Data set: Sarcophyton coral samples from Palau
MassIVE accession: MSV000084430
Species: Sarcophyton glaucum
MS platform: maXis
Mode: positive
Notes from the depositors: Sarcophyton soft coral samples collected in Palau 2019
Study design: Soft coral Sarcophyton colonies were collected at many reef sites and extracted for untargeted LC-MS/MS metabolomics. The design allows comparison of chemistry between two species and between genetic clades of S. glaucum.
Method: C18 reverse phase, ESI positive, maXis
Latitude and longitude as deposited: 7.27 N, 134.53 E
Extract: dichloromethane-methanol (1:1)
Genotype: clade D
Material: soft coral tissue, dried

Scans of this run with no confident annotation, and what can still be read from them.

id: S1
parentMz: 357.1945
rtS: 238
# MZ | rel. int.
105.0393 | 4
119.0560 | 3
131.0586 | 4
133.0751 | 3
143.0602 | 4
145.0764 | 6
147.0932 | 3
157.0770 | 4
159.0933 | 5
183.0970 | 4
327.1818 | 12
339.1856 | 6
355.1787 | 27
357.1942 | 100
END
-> Unassigned.

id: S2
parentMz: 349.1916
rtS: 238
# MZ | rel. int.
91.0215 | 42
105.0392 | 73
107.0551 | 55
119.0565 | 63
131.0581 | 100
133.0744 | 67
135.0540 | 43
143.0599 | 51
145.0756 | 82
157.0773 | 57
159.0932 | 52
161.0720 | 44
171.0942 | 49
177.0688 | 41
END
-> Unassigned.

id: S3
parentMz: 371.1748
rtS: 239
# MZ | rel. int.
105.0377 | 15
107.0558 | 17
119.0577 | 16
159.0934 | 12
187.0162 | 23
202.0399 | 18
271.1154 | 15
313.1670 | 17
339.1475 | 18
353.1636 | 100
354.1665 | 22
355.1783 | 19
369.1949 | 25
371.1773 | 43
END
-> Precursor loses H2O to 353.1636, CH4O to 339.1475.

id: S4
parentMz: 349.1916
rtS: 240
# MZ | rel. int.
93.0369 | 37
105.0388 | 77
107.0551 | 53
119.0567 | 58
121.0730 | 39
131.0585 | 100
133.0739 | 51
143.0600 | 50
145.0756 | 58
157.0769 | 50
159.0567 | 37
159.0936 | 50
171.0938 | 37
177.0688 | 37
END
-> Unknown.

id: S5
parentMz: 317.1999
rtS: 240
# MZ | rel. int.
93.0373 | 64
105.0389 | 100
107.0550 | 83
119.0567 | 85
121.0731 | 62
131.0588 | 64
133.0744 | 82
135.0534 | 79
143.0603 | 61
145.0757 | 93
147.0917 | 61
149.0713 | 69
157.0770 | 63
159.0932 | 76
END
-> Unknown.

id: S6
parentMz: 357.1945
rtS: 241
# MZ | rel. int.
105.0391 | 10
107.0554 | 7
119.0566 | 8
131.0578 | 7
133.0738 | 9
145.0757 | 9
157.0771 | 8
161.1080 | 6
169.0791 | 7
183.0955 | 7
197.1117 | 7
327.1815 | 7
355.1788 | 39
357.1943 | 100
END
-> Formula candidates: C17H30N2O4P+ (40% of fragment height). The first would be C17H29N2O4P as [M+H]+.

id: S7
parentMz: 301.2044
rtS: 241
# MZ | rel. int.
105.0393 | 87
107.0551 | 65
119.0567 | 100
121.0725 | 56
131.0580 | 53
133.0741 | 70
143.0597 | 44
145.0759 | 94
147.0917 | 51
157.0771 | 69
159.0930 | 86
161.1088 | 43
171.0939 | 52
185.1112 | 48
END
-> No confident match or formula.

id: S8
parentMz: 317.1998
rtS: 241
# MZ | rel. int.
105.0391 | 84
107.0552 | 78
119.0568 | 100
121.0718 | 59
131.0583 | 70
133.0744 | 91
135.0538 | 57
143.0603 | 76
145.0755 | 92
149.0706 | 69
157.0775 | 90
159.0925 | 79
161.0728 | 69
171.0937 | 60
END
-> Unknown.

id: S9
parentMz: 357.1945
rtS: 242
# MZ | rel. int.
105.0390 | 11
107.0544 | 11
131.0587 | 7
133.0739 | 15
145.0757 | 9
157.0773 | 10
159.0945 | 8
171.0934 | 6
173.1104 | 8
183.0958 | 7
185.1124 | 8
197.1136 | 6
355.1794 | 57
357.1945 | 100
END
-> Formula candidates: C17H30N2O4P+ (45% of fragment height).

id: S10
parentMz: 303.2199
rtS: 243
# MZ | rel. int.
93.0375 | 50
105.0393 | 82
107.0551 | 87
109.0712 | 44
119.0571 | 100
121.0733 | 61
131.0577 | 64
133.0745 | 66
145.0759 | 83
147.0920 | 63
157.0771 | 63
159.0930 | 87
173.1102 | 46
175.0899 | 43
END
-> No annotation.

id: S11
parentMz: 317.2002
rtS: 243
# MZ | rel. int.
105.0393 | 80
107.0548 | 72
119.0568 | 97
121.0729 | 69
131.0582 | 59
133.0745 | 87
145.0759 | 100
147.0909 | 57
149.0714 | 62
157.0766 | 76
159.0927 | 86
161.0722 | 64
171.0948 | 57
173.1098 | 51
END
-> No confident match or formula.

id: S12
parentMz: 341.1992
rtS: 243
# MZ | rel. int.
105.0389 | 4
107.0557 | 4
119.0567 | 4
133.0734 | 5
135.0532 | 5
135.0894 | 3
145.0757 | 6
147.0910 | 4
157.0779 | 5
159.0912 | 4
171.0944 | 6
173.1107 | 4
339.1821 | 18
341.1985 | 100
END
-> No annotation.

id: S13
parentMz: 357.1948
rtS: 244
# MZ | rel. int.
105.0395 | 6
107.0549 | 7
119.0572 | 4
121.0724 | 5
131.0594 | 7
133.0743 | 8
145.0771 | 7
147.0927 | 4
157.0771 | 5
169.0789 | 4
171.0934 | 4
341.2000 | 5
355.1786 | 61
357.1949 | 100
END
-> Formula candidates: C17H30N2O4P+ (50% of fragment height).

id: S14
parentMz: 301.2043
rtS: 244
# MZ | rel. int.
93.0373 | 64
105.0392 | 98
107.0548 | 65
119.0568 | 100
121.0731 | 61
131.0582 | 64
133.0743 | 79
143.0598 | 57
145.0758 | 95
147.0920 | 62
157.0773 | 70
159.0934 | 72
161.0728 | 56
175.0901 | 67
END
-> Unassigned.

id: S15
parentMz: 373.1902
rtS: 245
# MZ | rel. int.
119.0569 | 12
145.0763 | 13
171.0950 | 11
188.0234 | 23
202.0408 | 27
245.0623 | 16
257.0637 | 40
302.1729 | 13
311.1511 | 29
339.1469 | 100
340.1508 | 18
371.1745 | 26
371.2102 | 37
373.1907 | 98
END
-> Unassigned.

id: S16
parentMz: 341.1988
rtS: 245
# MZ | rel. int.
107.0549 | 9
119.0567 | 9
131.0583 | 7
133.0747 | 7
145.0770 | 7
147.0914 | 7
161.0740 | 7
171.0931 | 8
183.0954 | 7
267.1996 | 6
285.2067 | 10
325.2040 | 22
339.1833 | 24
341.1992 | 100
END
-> No confident match or formula.

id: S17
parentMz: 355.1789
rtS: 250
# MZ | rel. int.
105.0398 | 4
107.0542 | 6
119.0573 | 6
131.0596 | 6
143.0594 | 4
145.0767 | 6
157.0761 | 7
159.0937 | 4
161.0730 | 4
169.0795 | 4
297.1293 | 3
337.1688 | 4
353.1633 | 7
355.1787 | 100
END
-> Precursor loses H2O to 337.1688.

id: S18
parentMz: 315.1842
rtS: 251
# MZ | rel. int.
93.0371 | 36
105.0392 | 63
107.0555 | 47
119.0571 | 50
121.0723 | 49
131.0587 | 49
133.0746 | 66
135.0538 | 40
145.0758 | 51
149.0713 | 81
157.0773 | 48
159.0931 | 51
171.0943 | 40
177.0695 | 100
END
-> No annotation.

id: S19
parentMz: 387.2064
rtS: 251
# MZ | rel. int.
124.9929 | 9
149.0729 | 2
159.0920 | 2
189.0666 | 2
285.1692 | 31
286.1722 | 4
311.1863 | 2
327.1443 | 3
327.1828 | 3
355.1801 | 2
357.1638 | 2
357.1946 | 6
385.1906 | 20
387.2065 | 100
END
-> Precursor loses CH2O to 357.1946. Formula candidates: C17H31N4O4S+ (65% of fragment height).

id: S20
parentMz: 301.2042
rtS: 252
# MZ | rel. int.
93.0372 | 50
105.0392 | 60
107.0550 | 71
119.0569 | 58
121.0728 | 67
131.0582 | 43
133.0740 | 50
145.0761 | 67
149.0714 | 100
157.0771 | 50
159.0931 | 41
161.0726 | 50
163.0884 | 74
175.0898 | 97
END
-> Not annotated.

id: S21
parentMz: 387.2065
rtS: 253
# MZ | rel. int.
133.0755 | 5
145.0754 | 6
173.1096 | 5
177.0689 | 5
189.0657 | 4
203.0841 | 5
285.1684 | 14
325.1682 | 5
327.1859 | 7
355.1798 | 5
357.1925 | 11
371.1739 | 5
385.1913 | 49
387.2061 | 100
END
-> Precursor loses CH4O to 355.1798. Formula candidates: C17H31N4O4S+ (76% of fragment height).

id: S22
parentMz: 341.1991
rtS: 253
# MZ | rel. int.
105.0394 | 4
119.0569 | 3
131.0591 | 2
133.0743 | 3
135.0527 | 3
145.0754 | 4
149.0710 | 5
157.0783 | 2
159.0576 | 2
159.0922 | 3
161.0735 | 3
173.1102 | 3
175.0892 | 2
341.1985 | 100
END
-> No confident match or formula.

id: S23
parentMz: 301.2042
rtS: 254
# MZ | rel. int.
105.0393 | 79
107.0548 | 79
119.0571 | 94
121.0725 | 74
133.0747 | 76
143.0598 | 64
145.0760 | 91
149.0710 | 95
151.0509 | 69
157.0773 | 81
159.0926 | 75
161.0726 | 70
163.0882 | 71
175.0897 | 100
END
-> No annotation.

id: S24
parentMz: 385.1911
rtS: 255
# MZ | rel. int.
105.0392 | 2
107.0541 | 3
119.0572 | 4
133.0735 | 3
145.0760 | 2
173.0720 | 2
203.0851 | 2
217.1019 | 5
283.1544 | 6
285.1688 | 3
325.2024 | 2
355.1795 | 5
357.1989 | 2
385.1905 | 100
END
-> Likely calcium adduct ion: CaC17H30N4O2Na+.

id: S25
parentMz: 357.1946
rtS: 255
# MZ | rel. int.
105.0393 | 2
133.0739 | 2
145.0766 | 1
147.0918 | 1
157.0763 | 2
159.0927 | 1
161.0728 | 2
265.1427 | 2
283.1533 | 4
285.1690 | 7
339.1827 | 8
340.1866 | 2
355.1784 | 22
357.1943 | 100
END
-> Likely iron adduct ion: FeC15H36NO3Na+. This scan alone may not settle the call.

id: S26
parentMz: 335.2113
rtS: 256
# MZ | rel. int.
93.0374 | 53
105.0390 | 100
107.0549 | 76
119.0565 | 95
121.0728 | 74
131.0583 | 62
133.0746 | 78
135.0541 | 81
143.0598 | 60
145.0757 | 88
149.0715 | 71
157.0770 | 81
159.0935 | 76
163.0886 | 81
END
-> Unknown.

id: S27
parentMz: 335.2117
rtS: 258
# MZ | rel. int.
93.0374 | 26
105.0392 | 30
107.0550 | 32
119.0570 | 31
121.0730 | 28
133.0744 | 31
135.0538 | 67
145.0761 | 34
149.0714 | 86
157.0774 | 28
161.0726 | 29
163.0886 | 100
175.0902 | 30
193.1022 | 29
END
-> Unassigned.

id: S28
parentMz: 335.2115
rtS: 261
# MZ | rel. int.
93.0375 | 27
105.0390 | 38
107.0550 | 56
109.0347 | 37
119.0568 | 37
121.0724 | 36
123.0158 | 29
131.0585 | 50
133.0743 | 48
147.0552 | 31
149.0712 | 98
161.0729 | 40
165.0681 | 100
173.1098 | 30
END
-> Unassigned.

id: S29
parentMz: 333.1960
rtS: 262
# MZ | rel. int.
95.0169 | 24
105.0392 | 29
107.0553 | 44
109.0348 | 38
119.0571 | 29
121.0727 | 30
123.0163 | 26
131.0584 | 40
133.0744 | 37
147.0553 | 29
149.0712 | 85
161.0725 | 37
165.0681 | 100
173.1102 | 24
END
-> Unknown.
